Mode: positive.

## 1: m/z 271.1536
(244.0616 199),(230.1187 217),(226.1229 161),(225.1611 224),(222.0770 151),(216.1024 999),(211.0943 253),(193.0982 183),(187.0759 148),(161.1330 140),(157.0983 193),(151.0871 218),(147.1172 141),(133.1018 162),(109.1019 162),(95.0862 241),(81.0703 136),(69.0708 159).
Tentative composition C14H23O5+. Another ion of the same compound would help confirm this. It comes off at 11.8 min.

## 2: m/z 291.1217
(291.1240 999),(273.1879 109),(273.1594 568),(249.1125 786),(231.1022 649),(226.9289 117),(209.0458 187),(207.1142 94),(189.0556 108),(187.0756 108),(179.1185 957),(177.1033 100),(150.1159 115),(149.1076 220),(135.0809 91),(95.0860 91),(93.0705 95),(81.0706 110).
Neutral losses: C2H2O to 249.1125, C2H4O2 to 231.1022. By mass alone: 149.1076 C9H13N2+, 135.0809 C9H11O+, 95.0860 C7H11+, 93.0705 C7H9+, 81.0706 C6H9+. It comes off at 11.8 min.

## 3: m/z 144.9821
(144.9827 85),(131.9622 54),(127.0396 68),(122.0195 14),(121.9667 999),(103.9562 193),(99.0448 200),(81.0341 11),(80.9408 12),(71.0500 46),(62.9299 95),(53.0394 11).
Likely inorganic or metal-containing ion. It comes off at 11.8 min.

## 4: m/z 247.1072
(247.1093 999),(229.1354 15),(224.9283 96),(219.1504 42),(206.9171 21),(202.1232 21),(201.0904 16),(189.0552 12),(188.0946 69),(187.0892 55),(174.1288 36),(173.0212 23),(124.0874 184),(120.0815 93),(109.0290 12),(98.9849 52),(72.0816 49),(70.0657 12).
By mass alone: 124.0874 C6H10N3+, 120.0815 C8H10N+, 109.0290 C6H5O2+, 70.0657 C4H8N+. It comes off at 11.8 min.

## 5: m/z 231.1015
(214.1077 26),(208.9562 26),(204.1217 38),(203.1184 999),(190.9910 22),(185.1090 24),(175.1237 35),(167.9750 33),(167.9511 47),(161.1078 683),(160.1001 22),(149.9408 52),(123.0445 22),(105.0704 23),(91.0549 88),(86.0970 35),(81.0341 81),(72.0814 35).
Tentative composition C14H15O3+. This spectrum alone may not be enough to confirm it. It comes off at 11.8 min.

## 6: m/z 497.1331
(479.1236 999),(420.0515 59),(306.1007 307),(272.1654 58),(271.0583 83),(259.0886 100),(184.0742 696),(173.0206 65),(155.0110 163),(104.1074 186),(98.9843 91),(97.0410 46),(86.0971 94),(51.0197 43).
By mass alone: 104.1074 C5H14NO+, 86.0971 C5H12N+. It comes off at 11.8 min.

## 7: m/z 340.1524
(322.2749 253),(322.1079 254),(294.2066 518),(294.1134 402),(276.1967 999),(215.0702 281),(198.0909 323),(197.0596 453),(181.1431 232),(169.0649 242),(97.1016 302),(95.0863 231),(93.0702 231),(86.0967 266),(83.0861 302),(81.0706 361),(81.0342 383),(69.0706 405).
By mass alone: 97.1016 C7H13+, 95.0863 C7H11+, 93.0702 C7H9+, 86.0967 C5H12N+, 83.0861 C6H11+, 81.0706 C6H9+, 81.0342 C5H5O+, 69.0706 C5H9+. It comes off at 11.8 min.

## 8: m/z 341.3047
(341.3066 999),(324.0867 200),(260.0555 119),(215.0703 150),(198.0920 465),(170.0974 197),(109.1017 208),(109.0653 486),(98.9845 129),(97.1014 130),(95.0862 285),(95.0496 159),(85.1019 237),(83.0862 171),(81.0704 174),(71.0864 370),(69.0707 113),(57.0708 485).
By mass alone: 109.1017 C8H13+, 109.0653 C7H9O+, 97.1014 C7H13+, 95.0862 C7H11+, 95.0496 C6H7O+, 85.1019 C6H13+, 83.0862 C6H11+, 81.0704 C6H9+, 69.0707 C5H9+. It comes off at 11.8 min.

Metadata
Source given for the study: cereal vinegar sediment (food)
Acquired on: Q Exactive HF-X
Study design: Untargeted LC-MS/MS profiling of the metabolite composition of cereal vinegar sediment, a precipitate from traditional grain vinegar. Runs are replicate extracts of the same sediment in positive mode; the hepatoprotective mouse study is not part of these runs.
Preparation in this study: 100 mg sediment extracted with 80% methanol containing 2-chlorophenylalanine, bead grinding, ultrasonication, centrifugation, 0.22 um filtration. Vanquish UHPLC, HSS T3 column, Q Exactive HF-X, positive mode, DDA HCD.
Method: positive mode, HSS T3, Q Exactive HF-X
Material: cereal vinegar sediment
Extract: 80% methanol
Data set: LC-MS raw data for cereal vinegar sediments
Keywords: cereal vinegar sediment, LC-MS
MassIVE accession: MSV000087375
